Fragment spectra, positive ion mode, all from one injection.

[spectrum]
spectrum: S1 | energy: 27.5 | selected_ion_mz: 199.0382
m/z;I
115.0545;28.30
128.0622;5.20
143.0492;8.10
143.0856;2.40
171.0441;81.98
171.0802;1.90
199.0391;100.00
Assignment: Mass differences fit CO to 171.0441. By mass alone: 115.0545 C9H7+. No confident formula. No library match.

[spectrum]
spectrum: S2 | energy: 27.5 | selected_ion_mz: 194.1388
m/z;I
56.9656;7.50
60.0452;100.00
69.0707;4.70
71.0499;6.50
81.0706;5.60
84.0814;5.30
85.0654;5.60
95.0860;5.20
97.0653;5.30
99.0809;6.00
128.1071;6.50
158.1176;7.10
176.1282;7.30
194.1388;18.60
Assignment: Tentatively the lipid SPB 8:0;O4 (C8H19NO4, [M+H]+).
Annotated peaks: 60.0452 C2H6NO+; 69.0707 C5H9+; 71.0499 C4H7O+; 81.0706 C6H9+; 84.0814 C5H10N+; 85.0654 C5H9O+; 95.0860 C7H11+ (loss of CH9NO4); 97.0653 C6H9O+ (loss of C2H11NO3); 99.0809 C6H11O+ (loss of C2H9NO3); 128.1071 C7H14NO+ (loss of CH6O3); 158.1176 C8H16NO2+ (loss of 2 H2O); 176.1282 C8H18NO3+ (loss of H2O); 194.1388 precursor

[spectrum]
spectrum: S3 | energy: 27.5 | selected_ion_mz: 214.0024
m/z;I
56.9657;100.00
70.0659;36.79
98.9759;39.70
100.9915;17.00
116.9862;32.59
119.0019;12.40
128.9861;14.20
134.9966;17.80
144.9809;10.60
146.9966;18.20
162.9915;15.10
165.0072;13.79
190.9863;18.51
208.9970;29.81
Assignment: Likely calcium adduct ion: CaC6H8NO5+.

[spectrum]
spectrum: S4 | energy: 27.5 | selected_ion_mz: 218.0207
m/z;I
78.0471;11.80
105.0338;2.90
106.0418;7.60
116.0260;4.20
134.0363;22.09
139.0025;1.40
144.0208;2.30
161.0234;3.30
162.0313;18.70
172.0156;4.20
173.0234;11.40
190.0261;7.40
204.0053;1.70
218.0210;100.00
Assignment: Likely calcium adduct ion: CaC5H10N2O5+.

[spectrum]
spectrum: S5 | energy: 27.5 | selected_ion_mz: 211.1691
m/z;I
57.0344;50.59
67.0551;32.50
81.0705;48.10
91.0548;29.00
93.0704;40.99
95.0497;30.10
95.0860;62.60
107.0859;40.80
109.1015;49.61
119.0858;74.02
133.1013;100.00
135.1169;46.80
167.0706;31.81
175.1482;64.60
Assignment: Ion C13H23O2+, likely [M+H]+ of C13H22O2; structure open.
Annotated peaks: 57.0344 C3H5O+; 67.0551 C5H7+; 81.0705 C6H9+; 91.0548 C7H7+; 93.0704 C7H9+; 95.0497 C6H7O+; 95.0860 C7H11+; 107.0859 C8H11+; 109.1015 C8H13+; 133.1013 C10H13+ (loss of C3H10O2); 135.1169 C10H15+ (loss of C3H8O2); 175.1482 C13H19+ (loss of 2 H2O)

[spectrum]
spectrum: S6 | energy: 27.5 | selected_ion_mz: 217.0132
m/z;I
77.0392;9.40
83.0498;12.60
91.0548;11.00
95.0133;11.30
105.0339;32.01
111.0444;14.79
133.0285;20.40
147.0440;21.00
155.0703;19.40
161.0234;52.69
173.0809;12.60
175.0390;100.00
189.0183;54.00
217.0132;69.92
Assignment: Ion C11H5O5+, likely [M+H]+ of C11H4O5; structure open.

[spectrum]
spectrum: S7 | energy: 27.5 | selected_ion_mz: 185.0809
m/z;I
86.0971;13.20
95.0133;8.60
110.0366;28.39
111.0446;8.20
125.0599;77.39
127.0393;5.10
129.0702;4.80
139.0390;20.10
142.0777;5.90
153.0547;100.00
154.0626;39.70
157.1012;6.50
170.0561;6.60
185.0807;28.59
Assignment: Mass differences fit CH4O to 153.0547, C2H6O to 139.0390, C2H4O2 to 125.0599. By mass alone: 170.0561 C6H8N3O3+, 153.0547 C8H9O3+, 139.0390 C7H7O3+, 127.0393 C6H7O3+, 125.0599 C7H9O2+, 111.0446 C6H7O2+, 95.0133 C5H3O2+. No confident formula. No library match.

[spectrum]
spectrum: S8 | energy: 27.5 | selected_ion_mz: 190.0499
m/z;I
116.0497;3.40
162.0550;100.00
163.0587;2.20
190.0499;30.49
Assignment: Tentatively Kynurenic acid, O=C(O)c1cc(=O)c2ccccc2[nH]1 (C10H7NO3, [M+H]+).
Structure candidates for C10H7NO3 [M+H]+, most likely first: Kynurenic acid, O=C(O)c1cc(=O)c2ccccc2[nH]1, p=0.65; 8-hydroxy-2-quinolinecarboxylic acid, O=C(O)c1ccc2cccc(O)c2n1, p=0.05; none of these, p=0.30
Annotated peaks: 162.0550 C9H8NO2+ (loss of CO); 190.0499 precursor

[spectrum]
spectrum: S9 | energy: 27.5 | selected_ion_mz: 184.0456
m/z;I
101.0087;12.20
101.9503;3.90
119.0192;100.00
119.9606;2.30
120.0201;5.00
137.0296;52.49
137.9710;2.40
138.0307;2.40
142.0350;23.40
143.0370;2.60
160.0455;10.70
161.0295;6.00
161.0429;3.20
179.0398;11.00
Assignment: Likely magnesium adduct ion: MgC6H10NO4+.

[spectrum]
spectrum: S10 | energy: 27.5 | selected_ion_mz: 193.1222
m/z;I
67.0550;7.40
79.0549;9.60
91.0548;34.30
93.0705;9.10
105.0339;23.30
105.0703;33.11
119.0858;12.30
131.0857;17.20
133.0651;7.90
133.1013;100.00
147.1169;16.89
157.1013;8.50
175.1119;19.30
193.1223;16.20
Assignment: Likely Jasmonic acid, CCC=CCC1C(=O)CCC1CC(=O)O or a close isomer (C12H18O3, [M+H-H2O]+).
Structure candidates for C12H18O3 [M+H-H2O]+, most likely first: Jasmonic acid, CCC=CCC1C(=O)CCC1CC(=O)O, p=0.44; none of these, p=0.56
Annotated peaks: 67.0550 C5H7+; 79.0549 C6H7+; 91.0548 C7H7+; 93.0705 C7H9+; 105.0339 C7H5O+ (loss of C5H12O); 105.0703 C8H9+ (loss of C4H8O2); 119.0858 C9H11+ (loss of C3H6O2); 131.0857 C10H11+ (loss of C2H6O2); 133.0651 C9H9O+ (loss of C3H8O); 133.1013 C10H13+ (loss of C2H4O2); 147.1169 C11H15+ (loss of CH2O2); 157.1013 C12H13+ (loss of 2 H2O); 175.1119 C12H15O+ (loss of H2O); 193.1223 precursor

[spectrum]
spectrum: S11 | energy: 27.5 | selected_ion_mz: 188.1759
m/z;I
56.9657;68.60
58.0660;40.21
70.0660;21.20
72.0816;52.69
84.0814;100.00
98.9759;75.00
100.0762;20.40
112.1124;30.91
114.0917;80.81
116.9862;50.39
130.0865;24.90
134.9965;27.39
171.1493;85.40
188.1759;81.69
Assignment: Tentatively N8-Acetylspermidine, CC(=O)NCCCCNCCCN (C9H21N3O, [M+H]+).
Structure candidates for C9H21N3O [M+H]+, most likely first: N8-Acetylspermidine, CC(=O)NCCCCNCCCN, p=0.58; N1-Acetylspermidine, CC(=O)NCCCNCCCCN, p=0.16; none of these, p=0.26
Annotated peaks: 58.0660 C3H8N+; 70.0660 C4H8N+; 72.0816 C4H10N+; 84.0814 C5H10N+; 100.0762 C5H10NO+ (loss of C4H12N2); 112.1124 C7H14N+ (loss of C2H8N2O); 114.0917 C6H12NO+ (loss of C3H10N2); 171.1493 C9H19N2O+ (loss of NH3); 188.1759 precursor

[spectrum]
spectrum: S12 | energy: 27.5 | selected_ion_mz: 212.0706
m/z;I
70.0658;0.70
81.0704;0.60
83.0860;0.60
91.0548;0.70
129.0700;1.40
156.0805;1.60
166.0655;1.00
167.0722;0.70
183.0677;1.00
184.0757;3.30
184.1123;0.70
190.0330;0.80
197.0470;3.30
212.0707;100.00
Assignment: Mass differences fit CO to 184.0757, CH2O2 to 166.0655. By mass alone: 166.0655 C12H8N+, 129.0700 C10H9+, 91.0548 C7H7+, 81.0704 C6H9+. No confident formula. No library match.

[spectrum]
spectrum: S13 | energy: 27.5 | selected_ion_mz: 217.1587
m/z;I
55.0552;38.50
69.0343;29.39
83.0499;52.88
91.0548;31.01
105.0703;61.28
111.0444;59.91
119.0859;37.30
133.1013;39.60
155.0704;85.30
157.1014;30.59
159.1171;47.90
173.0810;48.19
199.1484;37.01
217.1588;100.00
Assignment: Ion formula C15H21O+; adduct and structure open.
Annotated peaks: 55.0552 C4H7+; 69.0343 C4H5O+; 83.0499 C5H7O+; 91.0548 C7H7+; 105.0703 C8H9+; 119.0859 C9H11+ (loss of C6H10O); 133.1013 C10H13+ (loss of C5H8O); 157.1014 C12H13+ (loss of C3H8O); 159.1171 C12H15+ (loss of C3H6O); 199.1484 C15H19+ (loss of H2O); 217.1588 precursor

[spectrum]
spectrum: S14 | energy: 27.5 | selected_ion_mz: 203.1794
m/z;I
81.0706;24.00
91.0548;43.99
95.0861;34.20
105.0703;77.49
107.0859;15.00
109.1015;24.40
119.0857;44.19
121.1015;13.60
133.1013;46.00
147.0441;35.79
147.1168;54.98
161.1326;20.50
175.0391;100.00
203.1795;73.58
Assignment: Ion formula C15H23+; adduct and structure open.
Annotated peaks: 81.0706 C6H9+; 91.0548 C7H7+; 95.0861 C7H11+; 105.0703 C8H9+ (loss of C7H14); 107.0859 C8H11+ (loss of C7H12); 109.1015 C8H13+ (loss of C7H10); 119.0857 C9H11+ (loss of C6H12); 121.1015 C9H13+ (loss of C6H10); 133.1013 C10H13+ (loss of C5H10); 147.1168 C11H15+ (loss of C4H8); 161.1326 C12H17+ (loss of C3H6); 203.1795 precursor

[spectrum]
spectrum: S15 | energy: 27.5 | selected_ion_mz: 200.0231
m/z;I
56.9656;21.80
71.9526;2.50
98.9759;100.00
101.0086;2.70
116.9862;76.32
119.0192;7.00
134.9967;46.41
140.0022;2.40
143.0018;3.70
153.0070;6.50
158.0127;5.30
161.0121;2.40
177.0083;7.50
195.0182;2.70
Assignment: Likely calcium adduct ion: CaC6H10NO4+.

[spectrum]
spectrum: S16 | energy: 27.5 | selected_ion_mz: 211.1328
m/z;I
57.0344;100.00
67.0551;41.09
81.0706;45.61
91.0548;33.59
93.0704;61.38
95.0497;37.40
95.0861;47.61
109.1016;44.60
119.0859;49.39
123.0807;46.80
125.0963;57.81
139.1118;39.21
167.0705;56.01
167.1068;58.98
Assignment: Ion C12H19O3+, likely [M+H]+ of C12H18O3; structure open.
Annotated peaks: 57.0344 C3H5O+; 67.0551 C5H7+; 81.0706 C6H9+; 91.0548 C7H7+; 93.0704 C7H9+; 95.0497 C6H7O+; 95.0861 C7H11+; 109.1016 C8H13+; 119.0859 C9H11+ (loss of C3H8O3); 123.0807 C8H11O+ (loss of C4H8O2); 125.0963 C8H13O+ (loss of C4H6O2); 139.1118 C9H15O+ (loss of C3H4O2); 167.0705 C9H11O3+ (loss of C3H8); 167.1068 C10H15O2+ (loss of C2H4O)

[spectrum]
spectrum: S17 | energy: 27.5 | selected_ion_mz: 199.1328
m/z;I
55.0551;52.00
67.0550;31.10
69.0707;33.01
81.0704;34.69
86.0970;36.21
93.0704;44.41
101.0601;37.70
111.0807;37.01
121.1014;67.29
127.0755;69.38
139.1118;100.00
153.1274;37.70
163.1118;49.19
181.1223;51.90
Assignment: Mass differences fit H2O to 181.1223, 2 H2O to 163.1118, CH2O2 to 153.1274, C2H4O2 to 139.1118. By mass alone: 153.1274 C10H17O+, 139.1118 C9H15O+, 127.0755 C7H11O2+, 121.1014 C9H13+, 111.0807 C7H11O+, 101.0601 C5H9O2+, 93.0704 C7H9+, 81.0704 C6H9+. No confident formula. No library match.

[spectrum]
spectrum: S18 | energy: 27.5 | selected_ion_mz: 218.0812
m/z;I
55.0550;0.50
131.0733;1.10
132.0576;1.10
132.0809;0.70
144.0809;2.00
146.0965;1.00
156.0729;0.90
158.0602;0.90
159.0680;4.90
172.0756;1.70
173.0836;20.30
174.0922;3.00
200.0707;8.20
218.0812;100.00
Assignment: Tentatively 2-(1-methyl-4-oxoquinolin-2-yl)acetic acid, Cn1c(CC(=O)O)cc(=O)c2ccccc21 (C12H11NO3, [M+H]+). Likely class: Quinolines and derivatives.
Structure candidates for C12H11NO3 [M+H]+, most likely first: 2-(1-methyl-4-oxoquinolin-2-yl)acetic acid, Cn1c(CC(=O)O)cc(=O)c2ccccc21, p=0.55; 2-(1-methyl-2-oxoquinolin-4-yl)acetic acid, Cn1c(=O)cc(CC(=O)O)c2ccccc21, p=0.06; none of these, p=0.39
Annotated peaks: 144.0809 C10H10N+ (loss of C2H2O3); 146.0965 C10H12N+ (loss of C2O3); 158.0602 C10H8NO+ (loss of C2H4O2); 159.0680 C10H9NO+•; 172.0756 C11H10NO+ (loss of CH2O2); 173.0836 C11H11NO+•; 174.0922 C11H12NO+ (loss of CO2); 200.0707 C12H10NO2+ (loss of H2O); 218.0812 precursor

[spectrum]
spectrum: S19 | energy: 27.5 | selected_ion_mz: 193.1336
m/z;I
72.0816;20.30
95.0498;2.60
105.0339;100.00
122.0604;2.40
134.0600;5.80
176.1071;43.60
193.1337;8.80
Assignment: Tentatively Aminobutyl benzamide, NCCCCNC(=O)c1ccccc1 (C11H16N2O, [M+H]+). Likely class: Benzene and substituted derivatives.
Structure candidates for C11H16N2O [M+H]+, most likely first: Aminobutyl benzamide, NCCCCNC(=O)c1ccccc1, p=0.68; none of these, p=0.32
Annotated peaks: 72.0816 C4H10N+; 105.0339 C7H5O+ (loss of C4H12N2); 134.0600 C8H8NO+ (loss of C3H9N); 176.1071 C11H14NO+ (loss of NH3); 193.1337 precursor

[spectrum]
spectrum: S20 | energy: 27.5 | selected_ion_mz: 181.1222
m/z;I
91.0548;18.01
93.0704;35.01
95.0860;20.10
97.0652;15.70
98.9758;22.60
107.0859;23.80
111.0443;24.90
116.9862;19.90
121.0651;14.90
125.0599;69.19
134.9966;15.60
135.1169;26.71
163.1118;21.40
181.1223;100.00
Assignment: Ion C11H17O2+, likely [M+H]+ of C11H16O2; structure open.
Annotated peaks: 91.0548 C7H7+ (loss of C4H10O2); 93.0704 C7H9+ (loss of C4H8O2); 95.0860 C7H11+ (loss of C4H6O2); 97.0652 C6H9O+ (loss of C5H8O); 107.0859 C8H11+ (loss of C3H6O2); 111.0443 C6H7O2+ (loss of C5H10); 121.0651 C8H9O+ (loss of C3H8O); 125.0599 C7H9O2+ (loss of C4H8); 135.1169 C10H15+ (loss of CH2O2); 163.1118 C11H15O+ (loss of H2O); 181.1223 precursor

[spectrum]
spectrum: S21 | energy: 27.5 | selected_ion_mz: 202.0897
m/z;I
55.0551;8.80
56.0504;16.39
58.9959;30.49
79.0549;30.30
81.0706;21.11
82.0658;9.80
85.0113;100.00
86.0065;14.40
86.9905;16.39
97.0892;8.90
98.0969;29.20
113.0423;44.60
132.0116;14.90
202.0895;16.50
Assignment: Ion C9H16NO2S+, likely [M+H]+ of C9H15NO2S; structure open. Likely class: Carboxylic acids and derivatives.
Structure candidates for C9H15NO2S [M+H]+, most likely first: C=CCCCC1NC(C(=O)O)CS1 (in silico), p=0.14; none of these, p=0.86
Annotated peaks: 55.0551 C4H7+; 56.0504 C3H6N+; 58.9959 C2H3S+; 79.0549 C6H7+; 81.0706 C6H9+; 82.0658 C5H8N+; 85.0113 C4H5S+; 86.0065 C3H4NS+; 86.9905 C3H3OS+; 98.0969 C6H12N+; 113.0423 C6H9S+ (loss of C3H7NO2); 132.0116 C4H6NO2S+ (loss of C5H10); 202.0895 precursor

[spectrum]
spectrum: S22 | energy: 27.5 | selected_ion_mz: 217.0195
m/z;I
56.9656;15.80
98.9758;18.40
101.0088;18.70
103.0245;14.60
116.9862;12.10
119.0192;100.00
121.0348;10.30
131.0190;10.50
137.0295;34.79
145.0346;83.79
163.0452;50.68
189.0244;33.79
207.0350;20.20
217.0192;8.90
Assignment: Mass differences fit CO to 189.0244, C3H2O3 to 131.0190. No confident formula. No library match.

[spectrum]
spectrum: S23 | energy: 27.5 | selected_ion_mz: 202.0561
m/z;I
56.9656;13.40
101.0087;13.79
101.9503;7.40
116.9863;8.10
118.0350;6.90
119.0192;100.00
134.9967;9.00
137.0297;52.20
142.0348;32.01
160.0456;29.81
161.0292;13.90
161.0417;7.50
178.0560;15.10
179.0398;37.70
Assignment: Mass differences fit C2H2O to 160.0456, C2H4O2 to 142.0348. No confident formula. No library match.

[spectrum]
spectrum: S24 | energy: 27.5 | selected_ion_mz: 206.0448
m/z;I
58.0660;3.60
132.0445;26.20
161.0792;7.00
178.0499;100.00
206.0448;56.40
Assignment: Tentatively xanthurenic acid, O=C(O)c1cc(O)c2cccc(O)c2n1 (C10H7NO4, [M+H]+). Likely class: Quinolines and derivatives.
Structure candidates for C10H7NO4 [M+H]+, most likely first: xanthurenic acid, O=C(O)c1cc(O)c2cccc(O)c2n1, p=0.57; 6-hydroxykynurenic acid, O=C(O)c1cc(=O)c2cc(O)ccc2[nH]1, p=0.05; none of these, p=0.38
Annotated peaks: 132.0445 C8H6NO+ (loss of C2H2O3); 178.0499 C9H8NO3+ (loss of CO); 206.0448 precursor

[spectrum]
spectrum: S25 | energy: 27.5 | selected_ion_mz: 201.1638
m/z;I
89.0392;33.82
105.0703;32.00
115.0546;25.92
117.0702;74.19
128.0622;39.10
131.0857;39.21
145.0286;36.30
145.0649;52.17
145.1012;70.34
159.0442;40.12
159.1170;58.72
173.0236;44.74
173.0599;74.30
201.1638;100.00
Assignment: Ion formula C15H21+; adduct and structure open.
Annotated peaks: 89.0392 C7H5+; 105.0703 C8H9+ (loss of C7H12); 115.0546 C9H7+ (loss of C6H14); 117.0702 C9H9+ (loss of C6H12); 131.0857 C10H11+ (loss of C5H10); 145.1012 C11H13+ (loss of C4H8); 159.1170 C12H15+ (loss of C3H6); 201.1638 precursor

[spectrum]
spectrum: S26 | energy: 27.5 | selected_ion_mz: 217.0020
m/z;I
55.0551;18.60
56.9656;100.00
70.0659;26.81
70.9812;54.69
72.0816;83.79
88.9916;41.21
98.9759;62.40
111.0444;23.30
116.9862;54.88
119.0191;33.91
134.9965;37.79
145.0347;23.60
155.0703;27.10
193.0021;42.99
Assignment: Likely calcium adduct ion: CaC6H9O6+.

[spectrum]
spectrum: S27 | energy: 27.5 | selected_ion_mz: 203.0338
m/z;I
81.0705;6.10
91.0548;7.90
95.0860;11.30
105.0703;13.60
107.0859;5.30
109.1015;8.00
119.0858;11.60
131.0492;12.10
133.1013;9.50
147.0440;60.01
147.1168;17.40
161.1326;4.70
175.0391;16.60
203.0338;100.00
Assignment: Ion C11H7O4+, likely [M+H]+ of C11H6O4; structure open. The call may need more than this one scan.
Structure candidates for C11H6O4 [M+H]+, most likely first: Bergaptol, O=c1ccc2c(O)c3ccoc3cc2o1, p=0.07; Isobergaptol, O=c1ccc2c(O)cc3occc3c2o1, p=0.06; O=c1ccc2cc3c(cc2o1)OC1OC31, p=0.05; none of these, p=0.82
Annotated peaks: 131.0492 C9H7O+ (loss of C2O3); 147.0440 C9H7O2+ (loss of C2O2); 175.0391 C10H7O3+ (loss of CO); 203.0338 precursor

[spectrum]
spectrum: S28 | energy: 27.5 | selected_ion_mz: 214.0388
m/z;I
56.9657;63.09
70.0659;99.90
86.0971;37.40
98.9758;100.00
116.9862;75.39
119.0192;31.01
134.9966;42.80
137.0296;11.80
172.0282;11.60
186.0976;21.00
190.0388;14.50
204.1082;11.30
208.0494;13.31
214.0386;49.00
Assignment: Likely calcium adduct ion: CaC7H12NO4+.

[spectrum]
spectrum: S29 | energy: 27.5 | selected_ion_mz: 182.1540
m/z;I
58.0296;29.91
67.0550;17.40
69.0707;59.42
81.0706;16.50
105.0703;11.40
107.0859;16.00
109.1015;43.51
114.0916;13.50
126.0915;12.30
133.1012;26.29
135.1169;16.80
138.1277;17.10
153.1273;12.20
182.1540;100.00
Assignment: Ion C11H20NO+, likely [M+H]+ of C11H19NO; structure open.
Annotated peaks: 58.0296 C2H4NO+; 67.0550 C5H7+; 69.0707 C5H9+; 81.0706 C6H9+; 105.0703 C8H9+ (loss of C3H11NO); 107.0859 C8H11+ (loss of C3H9NO); 109.1015 C8H13+ (loss of C3H7NO); 114.0916 C6H12NO+ (loss of C5H8); 126.0915 C7H12NO+ (loss of C4H8); 133.1012 C10H13+ (loss of CH7NO); 135.1169 C10H15+ (loss of CH5NO); 138.1277 C9H16N+ (loss of C2H4O); 153.1273 C10H17O+ (loss of CH3N); 182.1540 precursor

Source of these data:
Study organism: Citrus trifoliata
MS platform: Q Exactive
Dataset: Reference metabolome of Citrus trifoliata, several tissues, redundant spectra removed
